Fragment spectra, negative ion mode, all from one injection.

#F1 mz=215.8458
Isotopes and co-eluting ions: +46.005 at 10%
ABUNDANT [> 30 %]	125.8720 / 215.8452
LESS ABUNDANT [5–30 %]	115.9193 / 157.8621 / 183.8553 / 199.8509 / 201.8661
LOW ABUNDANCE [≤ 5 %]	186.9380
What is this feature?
Likely inorganic or metal-containing ion. (p = 0.80). Retention 1.4 min. Energy setting: 25.

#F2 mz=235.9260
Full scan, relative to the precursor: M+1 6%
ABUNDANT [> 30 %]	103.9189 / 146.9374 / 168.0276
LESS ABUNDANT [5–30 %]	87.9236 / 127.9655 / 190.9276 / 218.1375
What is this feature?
Likely inorganic or metal-containing ion. (p = 0.80). Retention 1.4 min. Energy setting: 25.

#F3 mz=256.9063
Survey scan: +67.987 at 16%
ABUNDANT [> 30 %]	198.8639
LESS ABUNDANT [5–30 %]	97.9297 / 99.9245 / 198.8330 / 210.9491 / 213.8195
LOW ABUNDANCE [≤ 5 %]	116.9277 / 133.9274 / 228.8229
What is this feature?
Likely inorganic or metal-containing ion. This scan alone may not settle the call. (p = 0.78). Retention 1.4 min. Energy setting: 25.

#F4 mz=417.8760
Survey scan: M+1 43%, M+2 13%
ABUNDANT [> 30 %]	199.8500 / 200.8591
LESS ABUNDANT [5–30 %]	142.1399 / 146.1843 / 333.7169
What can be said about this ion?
Likely inorganic or metal-containing ion. (p = 0.65). Retention 1.4 min. Energy setting: 25.

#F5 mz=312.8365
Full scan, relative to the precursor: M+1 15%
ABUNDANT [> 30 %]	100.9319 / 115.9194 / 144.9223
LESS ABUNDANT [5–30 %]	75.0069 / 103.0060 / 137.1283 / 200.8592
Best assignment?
Likely inorganic or metal-containing ion. (p = 0.80). Retention 1.4 min. Energy setting: 25.

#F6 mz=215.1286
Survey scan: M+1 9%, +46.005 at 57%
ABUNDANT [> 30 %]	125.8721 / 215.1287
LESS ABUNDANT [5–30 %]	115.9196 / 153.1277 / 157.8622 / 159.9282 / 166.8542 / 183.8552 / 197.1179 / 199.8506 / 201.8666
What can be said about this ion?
C11H19O4-; most likely C11H20O4 as [M-H]-. No structure assigned. Retention 1.4 min. Energy setting: 25.

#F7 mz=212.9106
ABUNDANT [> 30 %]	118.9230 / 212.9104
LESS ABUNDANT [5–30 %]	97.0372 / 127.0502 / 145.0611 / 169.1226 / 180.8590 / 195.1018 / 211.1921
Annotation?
Likely inorganic or metal-containing ion. This scan alone may not settle the call. (p = 0.78). Retention 1.4 min. Energy setting: 25.

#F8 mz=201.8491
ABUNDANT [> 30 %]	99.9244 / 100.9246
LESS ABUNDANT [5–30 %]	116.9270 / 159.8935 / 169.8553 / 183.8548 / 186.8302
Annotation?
Likely inorganic or metal-containing ion. (p = 0.80) The spectrum may be mixed. Retention 1.5 min. Energy setting: 25.

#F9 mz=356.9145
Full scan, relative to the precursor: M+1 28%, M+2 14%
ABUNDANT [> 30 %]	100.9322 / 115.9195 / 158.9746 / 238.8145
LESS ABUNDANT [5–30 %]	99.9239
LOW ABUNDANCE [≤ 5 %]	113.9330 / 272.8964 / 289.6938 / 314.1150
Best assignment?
Likely inorganic or metal-containing ion. (p = 0.80). Retention 1.5 min. Energy setting: 25.

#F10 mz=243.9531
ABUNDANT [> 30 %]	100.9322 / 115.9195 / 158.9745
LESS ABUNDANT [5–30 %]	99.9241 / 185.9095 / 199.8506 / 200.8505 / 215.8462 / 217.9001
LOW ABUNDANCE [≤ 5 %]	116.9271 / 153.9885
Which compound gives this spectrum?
Likely inorganic or metal-containing ion. (p = 0.80). Retention 1.5 min. Energy setting: 25.

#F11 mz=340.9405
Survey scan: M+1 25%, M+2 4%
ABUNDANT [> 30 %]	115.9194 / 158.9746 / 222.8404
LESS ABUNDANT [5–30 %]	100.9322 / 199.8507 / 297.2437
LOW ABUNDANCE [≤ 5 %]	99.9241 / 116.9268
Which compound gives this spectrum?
Likely inorganic or metal-containing ion. (p = 0.80). Retention 1.5 min. Energy setting: 25.

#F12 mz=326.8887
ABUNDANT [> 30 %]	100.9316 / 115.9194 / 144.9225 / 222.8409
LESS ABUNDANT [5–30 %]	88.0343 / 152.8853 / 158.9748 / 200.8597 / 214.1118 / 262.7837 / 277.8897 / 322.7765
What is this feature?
Likely inorganic or metal-containing ion. (p = 0.80). Retention 1.5 min. Energy setting: 25.

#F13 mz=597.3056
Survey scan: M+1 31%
ABUNDANT [> 30 %]	597.3035 [C27H50O12P- (precursor)]
LESS ABUNDANT [5–30 %]	80.9879 / 152.9958 [C3H6O5P-] / 168.0584 [C12H8O-•]
Best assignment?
A weak lead: LPI 18:1, C27H51O12P, [M-H]-. This scan alone may not settle the call. (p = 0.68). Retention 1.5 min. Energy setting: 25.

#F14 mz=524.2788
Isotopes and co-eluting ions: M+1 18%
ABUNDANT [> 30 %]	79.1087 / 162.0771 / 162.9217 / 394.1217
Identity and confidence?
Ion formula C27H43NO7P-; adduct and structure open. This scan alone may not settle the call. Much of the strong signal is not assigned to this ion. Retention 1.5 min. Energy setting: 25.

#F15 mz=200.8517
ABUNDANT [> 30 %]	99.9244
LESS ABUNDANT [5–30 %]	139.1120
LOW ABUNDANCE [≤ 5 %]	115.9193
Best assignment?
Likely inorganic or metal-containing ion. This scan alone may not settle the call. (p = 0.77) The spectrum may be mixed. Retention 1.5 min. Energy setting: 25.

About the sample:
Instrument: Thermo Q Exactive Orbitrap
Method: negative ion mode
Run type: pooled QC
Run details: chromatography: Reversed phase; ACQUITY UPLC CSH C18 (150 x 2.1mm,1.7um); material: Renal cancer cells (RCC4); sample source: Renal cancer cells (RCC4) Factor Value[Ion
Project: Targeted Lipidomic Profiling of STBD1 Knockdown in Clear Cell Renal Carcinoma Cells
